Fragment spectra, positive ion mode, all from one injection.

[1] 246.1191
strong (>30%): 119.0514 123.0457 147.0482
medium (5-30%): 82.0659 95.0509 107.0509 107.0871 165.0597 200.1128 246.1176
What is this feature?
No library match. Formula: undetermined. Precursor loses CH2O2 to 200.1128. It comes off at 246 s.

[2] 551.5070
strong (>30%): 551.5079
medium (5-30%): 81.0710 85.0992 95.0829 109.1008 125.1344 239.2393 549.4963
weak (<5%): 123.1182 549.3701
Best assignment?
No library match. Formula: undetermined. By mass alone: 123.1182 C9H15+, 81.0710 C6H9+. It comes off at 582 s.

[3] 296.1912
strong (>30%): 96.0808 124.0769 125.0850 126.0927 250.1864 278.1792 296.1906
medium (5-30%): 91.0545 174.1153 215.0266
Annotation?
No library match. Formula: undetermined. Precursor loses H2O to 278.1792. By mass alone: 96.0808 C6H10N+, 91.0545 C7H7+. Often a marker: 91.0545 (benzyl or tropylium); isomers are possible. It comes off at 191 s.

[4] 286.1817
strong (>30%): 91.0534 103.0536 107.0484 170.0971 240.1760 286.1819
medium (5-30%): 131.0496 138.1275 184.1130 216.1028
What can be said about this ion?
Tentatively 2-(2-pentylpyrrol-1-yl)-3-phenylpropanoic acid, CCCCCc1cccn1C(Cc1ccccc1)C(=O)O (C18H23NO2, [M+H]+). Confidence 0.62. It comes off at 395 s.
Candidates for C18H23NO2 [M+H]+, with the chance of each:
  2-(2-pentylpyrrol-1-yl)-3-phenylpropanoic acid, CCCCCc1cccn1C(Cc1ccccc1)C(=O)O 62%
  something else 38%
Assigned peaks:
  91.0534 C7H7+
  103.0536 C8H7+
  107.0484 C7H7O+
  131.0496 C9H7O+
  138.1275 C9H16N+
  170.0971 C12H12N+
  184.1130 C13H14N+
  216.1028 C13H14NO2+ loss of C5H10
  240.1760 C17H22N+ loss of CH2O2
  286.1819 C18H24NO2+ precursor

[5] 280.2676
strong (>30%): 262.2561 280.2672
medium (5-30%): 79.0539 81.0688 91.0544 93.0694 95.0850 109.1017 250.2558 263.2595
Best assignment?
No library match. Formula: undetermined. Precursor loses H2O to 262.2561, CH2O to 250.2558. By mass alone: 79.0539 C6H7+. It comes off at 350 s.

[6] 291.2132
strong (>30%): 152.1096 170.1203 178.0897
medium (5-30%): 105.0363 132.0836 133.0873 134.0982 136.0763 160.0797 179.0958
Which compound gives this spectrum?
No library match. Formula: undetermined. It comes off at 216 s.

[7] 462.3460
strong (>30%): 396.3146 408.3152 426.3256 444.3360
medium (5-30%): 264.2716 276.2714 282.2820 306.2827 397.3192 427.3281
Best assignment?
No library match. Formula: undetermined. Precursor loses H2O to 444.3360, C6H12O6 to 282.2820. It comes off at 363 s.

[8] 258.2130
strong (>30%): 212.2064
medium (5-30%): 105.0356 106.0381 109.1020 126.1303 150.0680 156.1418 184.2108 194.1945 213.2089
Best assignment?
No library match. Formula: undetermined. Precursor loses CH2O2 to 212.2064, CH2O2 + H2O to 194.1945. It comes off at 235 s.

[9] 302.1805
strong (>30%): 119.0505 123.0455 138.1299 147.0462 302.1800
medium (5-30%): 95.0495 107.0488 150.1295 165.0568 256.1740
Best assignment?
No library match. Formula: undetermined. Precursor loses CH2O2 to 256.1740. It comes off at 332 s.

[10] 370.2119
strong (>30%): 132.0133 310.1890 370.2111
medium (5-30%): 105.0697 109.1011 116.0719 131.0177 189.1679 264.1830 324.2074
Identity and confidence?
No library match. Formula: undetermined. Precursor loses C2H4O2 to 310.1890. By mass alone: 116.0719 C5H10NO2+, 109.1011 C8H13+, 105.0697 C8H9+. It comes off at 316 s.

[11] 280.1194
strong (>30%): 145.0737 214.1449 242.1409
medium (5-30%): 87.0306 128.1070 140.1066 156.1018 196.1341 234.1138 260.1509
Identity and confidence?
Tentative composition C14H18NO5+. Confidence 0.69. It comes off at 39 s.
Assigned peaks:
  128.1070 C7H14NO+
  140.1066 C8H14NO+
  156.1018 C8H14NO2+
  196.1341 C11H18NO2+ loss of C3O3
  234.1138 C13H16NO3+ loss of CH2O2

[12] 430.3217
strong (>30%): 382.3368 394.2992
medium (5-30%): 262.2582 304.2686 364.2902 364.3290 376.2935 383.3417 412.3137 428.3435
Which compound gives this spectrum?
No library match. Formula: undetermined. Precursor loses 2 H2O to 394.2992. It comes off at 339 s.

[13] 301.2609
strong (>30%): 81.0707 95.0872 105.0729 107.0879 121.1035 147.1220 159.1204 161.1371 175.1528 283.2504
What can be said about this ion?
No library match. Formula: undetermined. Precursor loses H2O to 283.2504. By mass alone: 81.0707 C6H9+. It comes off at 247 s.

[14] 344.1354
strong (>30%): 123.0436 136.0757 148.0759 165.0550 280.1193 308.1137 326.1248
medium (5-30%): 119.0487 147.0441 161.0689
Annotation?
[M+H]+ of C15H21NO8; probably N-Fructosyl tyrosine, O=C(O)C(Cc1ccc(O)cc1)NCC1(O)OC(CO)C(O)C1O or a near isomer. Confidence 0.81. It comes off at 21 s.
Candidates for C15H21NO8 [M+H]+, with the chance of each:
  N-(1-deoxy-fructopyranos-1-yl)-tyrosine betaine, O=C(O)C(Cc1ccc(O)cc1)NCC1(O)OCC(O)C(O)C1O 16%
  N-Fructosyl tyrosine, O=C(O)C(Cc1ccc(O)cc1)NCC1(O)OC(CO)C(O)C1O 16%
  O=C(O)C(Cc1ccc(O)cc1)NCC(=O)C(O)C(O)C(O)CO 4%
  something else 64%
Assigned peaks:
  119.0487 C8H7O+
  123.0436 C7H7O2+
  136.0757 C8H10NO+
  147.0441 C9H7O2+
  148.0759 C9H10NO+
  165.0550 C9H9O3+
  280.1193 C14H18NO5+ loss of CH2O2 + H2O
  308.1137 C15H18NO6+ loss of 2 H2O
  326.1248 C15H20NO7+ loss of H2O

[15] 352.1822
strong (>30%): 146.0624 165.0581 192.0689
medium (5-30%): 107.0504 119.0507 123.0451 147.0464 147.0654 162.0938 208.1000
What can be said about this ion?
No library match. Candidate ion formulas, none certain: C15H30NO6S+, score 0.50. By mass alone: 123.0451 C7H7O2+, 107.0504 C7H7O+. It comes off at 199 s.

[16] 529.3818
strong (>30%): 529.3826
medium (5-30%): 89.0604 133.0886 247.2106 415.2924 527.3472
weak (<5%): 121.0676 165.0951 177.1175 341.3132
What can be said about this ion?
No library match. Formula: undetermined. By mass alone: 89.0604 C4H9O2+. Often a marker: 89.0604 (polyethylene glycol unit); isomers are possible. It comes off at 430 s.

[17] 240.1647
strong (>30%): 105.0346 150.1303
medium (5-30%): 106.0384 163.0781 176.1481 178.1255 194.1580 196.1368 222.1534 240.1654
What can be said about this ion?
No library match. Formula: undetermined. Precursor loses CH2O2 to 194.1580, CH2O2 + H2O to 176.1481. It comes off at 301 s.

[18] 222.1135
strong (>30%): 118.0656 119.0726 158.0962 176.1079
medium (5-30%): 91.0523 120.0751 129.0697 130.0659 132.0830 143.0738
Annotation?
Tentatively 2-(2-oxopropylamino)-3-phenylpropanoic acid, CC(=O)CNC(Cc1ccccc1)C(=O)O (C12H15NO3, [M+H]+). Class: Carboxylic acids and derivatives. Confidence 0.63. It comes off at 47 s.
Candidates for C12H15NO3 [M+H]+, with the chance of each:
  2-(2-oxopropylamino)-3-phenylpropanoic acid, CC(=O)CNC(Cc1ccccc1)C(=O)O 63%
  something else 37%
Assigned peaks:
  118.0656 C8H8N+
  119.0726 C8H9N+•
  129.0697 C10H9+ loss of C2H7NO3
  130.0659 C9H8N+ loss of C3H8O3
  143.0738 C10H9N+•
  158.0962 C11H12N+ loss of CH2O2 + H2O
  176.1079 C11H14NO+ loss of CH2O2

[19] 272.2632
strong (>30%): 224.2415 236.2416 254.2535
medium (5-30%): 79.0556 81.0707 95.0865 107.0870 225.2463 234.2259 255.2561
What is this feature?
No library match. Formula: undetermined. Precursor loses 2 H2O to 236.2416. It comes off at 337 s.

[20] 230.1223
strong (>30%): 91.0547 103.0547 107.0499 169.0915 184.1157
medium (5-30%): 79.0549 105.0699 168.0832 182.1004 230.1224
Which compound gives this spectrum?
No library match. Candidate ion formulas, none certain: C11H20NO2S+, score 0.84. If right, neutral C11H19NO2S, [M+H]+. Assuming C11H20NO2S+: fragment formulas: 184.1157 C10H18NS+, 182.1004 C10H16NS+, 168.0832 C9H14NS+, 107.0499 C7H7O+, 105.0699 C8H9+, 103.0547 C8H7+, 91.0547 C7H7+, 79.0549 C6H7+. Precursor loses CH2O2 to 184.1157. It comes off at 311 s.

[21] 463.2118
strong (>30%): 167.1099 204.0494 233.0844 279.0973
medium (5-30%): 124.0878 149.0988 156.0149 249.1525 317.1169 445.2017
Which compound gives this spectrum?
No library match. Formula: undetermined. Precursor loses H2O to 445.2017. It comes off at 237 s.

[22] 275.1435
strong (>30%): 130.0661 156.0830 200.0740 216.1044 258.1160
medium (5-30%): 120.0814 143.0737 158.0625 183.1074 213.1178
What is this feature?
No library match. Formula: undetermined. Precursor loses NH3 to 258.1160. It comes off at 175 s.

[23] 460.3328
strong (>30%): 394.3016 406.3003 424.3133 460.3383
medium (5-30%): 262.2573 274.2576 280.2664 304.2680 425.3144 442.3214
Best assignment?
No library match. Formula: undetermined. Precursor loses H2O to 442.3214, 3 H2O to 406.3003, C6H12O6 to 280.2664. It comes off at 336 s.

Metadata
Organism or sample type: Homo sapiens
Acquired on: maXis
Preparation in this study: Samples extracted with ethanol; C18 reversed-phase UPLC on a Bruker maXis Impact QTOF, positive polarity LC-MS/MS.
This injection: material: feces; clinical group: healthy late preterm infant; method: C18 RP-UPLC maXis Impact positive mode
